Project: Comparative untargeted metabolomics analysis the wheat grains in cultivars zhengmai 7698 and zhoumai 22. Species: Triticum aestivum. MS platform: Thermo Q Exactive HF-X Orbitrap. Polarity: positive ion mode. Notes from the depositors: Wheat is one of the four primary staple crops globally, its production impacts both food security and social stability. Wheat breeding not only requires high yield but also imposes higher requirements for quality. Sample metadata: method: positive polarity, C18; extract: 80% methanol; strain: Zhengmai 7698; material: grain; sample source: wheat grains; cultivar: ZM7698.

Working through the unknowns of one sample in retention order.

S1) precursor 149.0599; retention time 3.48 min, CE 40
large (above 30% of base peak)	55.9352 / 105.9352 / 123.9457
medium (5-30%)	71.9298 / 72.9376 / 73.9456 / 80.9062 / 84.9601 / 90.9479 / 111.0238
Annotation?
Likely inorganic or metal-containing ion. The spectrum may be mixed.

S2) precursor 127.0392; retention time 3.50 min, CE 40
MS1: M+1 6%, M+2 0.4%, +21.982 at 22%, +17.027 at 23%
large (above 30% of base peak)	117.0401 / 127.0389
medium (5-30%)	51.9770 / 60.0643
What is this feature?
Best ion formula, uncertain: C6H7O3+.

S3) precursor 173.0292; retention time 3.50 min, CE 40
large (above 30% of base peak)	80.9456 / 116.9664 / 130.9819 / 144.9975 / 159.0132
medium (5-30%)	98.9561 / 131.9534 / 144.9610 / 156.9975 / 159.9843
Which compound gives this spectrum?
Reads as magnesium adduct ion (MgC4H6N4ONa+). The spectrum may be mixed.

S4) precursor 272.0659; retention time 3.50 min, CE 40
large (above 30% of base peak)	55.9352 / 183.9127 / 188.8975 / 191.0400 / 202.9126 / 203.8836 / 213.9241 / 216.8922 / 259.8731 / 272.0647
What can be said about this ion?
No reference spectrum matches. No confident formula. The spectrum may be mixed.

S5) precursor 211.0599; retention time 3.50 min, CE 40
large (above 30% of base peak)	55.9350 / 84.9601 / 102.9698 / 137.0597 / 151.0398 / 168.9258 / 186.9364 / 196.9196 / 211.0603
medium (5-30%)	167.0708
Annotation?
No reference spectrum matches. No confident formula. Neutral losses: C2H4O2 to 151.0398, C2H2O3 to 137.0597. The spectrum may be mixed.

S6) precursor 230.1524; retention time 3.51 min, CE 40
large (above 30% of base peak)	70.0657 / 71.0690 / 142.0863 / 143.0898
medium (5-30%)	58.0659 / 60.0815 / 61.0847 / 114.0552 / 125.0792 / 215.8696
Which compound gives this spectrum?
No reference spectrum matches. No confident formula. Fragments with one fitting formula: 70.0657 C4H8N+, 60.0815 C3H10N+, 58.0659 C3H8N+. The spectrum may be mixed.

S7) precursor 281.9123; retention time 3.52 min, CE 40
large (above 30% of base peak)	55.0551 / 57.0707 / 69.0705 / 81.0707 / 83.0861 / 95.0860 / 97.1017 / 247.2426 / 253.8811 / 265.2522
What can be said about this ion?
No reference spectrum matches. No confident formula. Neutral losses: C2H4 to 253.8811. Fragments with one fitting formula: 69.0705 C5H9+, 57.0707 C4H9+, 55.0551 C4H7+. The spectrum may be mixed.

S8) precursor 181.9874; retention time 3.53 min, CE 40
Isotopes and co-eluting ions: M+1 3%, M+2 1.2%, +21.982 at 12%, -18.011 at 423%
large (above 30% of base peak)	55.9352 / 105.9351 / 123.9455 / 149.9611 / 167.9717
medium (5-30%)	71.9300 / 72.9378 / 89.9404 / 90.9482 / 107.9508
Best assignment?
Likely inorganic or metal-containing ion.

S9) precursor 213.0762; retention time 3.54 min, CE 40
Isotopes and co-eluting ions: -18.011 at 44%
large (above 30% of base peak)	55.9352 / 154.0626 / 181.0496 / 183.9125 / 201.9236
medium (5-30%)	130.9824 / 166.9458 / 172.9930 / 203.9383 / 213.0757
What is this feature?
Tentatively Methyl syringate, COC(=O)c1cc(OC)c(O)c(OC)c1 (C10H12O5, [M+H]+). Much of the strong signal is not assigned to this ion.

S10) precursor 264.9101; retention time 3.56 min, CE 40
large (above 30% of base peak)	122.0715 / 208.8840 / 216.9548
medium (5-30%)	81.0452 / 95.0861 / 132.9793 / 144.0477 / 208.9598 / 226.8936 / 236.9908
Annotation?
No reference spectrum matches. No confident formula. The spectrum may be mixed.

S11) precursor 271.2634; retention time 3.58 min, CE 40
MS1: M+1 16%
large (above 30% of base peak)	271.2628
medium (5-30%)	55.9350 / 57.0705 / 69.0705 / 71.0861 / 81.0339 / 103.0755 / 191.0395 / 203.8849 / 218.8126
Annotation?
Peaks explained: 103.0755 C5H11O2+, 71.0861 C5H11+, 69.0705 C5H9+, 57.0705 C4H9+. Likely formula C17H34O2 ([M+H]+, ion C17H35O2+).

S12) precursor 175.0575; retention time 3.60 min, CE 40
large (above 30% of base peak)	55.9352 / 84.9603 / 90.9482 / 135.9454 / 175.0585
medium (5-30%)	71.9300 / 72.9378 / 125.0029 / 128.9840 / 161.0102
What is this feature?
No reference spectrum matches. No confident formula. The spectrum may be mixed.

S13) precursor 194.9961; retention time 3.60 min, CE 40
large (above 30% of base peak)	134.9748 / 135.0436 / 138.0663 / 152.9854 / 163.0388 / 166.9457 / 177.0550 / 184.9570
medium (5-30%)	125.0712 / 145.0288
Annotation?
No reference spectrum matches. No confident formula. Neutral losses: C2H2O to 152.9854, C2H4O2 to 134.9748. The spectrum may be mixed.

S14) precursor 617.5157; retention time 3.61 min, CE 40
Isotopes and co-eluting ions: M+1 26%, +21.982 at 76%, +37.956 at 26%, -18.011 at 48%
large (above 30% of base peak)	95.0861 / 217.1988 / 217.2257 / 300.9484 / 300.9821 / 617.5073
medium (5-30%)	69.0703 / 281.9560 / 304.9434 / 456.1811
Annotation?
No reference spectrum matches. No confident formula. Fragments with one fitting formula: 95.0861 C7H11+, 69.0703 C5H9+.

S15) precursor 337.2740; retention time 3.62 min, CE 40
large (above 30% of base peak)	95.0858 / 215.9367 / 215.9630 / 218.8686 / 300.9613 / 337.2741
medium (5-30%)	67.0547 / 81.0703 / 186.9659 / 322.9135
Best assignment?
Assigned ions: 95.0858 C7H11+, 81.0703 C6H9+, 67.0547 C5H7+. Best ion formula, uncertain: C21H37O3+. Much of the strong signal is not assigned to this ion. The spectrum may be mixed.
